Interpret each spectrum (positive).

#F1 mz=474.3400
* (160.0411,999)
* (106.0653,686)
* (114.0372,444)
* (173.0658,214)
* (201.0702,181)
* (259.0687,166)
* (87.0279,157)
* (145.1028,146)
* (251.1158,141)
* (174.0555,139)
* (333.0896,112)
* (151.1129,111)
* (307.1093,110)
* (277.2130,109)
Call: Small ions: 106.0653 C7H8N+. Formula: undetermined. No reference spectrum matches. Eluted at 300 s.

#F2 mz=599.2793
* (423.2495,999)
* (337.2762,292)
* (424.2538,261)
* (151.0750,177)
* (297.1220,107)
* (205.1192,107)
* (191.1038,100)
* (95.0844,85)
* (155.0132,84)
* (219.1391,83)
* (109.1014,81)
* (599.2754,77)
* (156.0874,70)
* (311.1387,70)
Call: Best ion formula, uncertain: C31H44NaO10+. A better scan would help confirm this. Eluted at 362 s.
Peak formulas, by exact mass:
  599.2754 = precursor
  423.2495 = C25H36NaO4+
  205.1192 = C11H18NaO2+
  191.1038 = C10H16NaO2+
  151.0750 = C9H11O2+
  109.1014 = C8H13+
  95.0844 = C7H11+

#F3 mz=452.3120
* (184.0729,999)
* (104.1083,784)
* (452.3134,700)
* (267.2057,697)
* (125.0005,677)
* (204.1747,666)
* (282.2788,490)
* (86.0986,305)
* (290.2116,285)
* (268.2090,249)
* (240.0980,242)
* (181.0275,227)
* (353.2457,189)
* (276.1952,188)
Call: Likely the lipid LPC O-14:1 (C22H46NO6P, [M+H]+). Eluted at 376 s.
Peak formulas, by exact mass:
  452.3134 = precursor
  353.2457 = C17H38O5P+ loss of C5H9NO
  282.2788 = C18H36NO+
  240.0980 = C8H19NO5P+
  204.1747 = C14H22N+
  184.0729 = C5H15NO4P+
  125.0005 = C2H6O4P+

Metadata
Species: Mus musculus
Instrument: maXis
Preparation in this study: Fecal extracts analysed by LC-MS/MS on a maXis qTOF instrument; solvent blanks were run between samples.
Material: feces
Method: maXis qTOF, LC-MS/MS
Treatment: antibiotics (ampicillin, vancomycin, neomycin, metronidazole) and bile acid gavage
Time: week 2, t=0
Title: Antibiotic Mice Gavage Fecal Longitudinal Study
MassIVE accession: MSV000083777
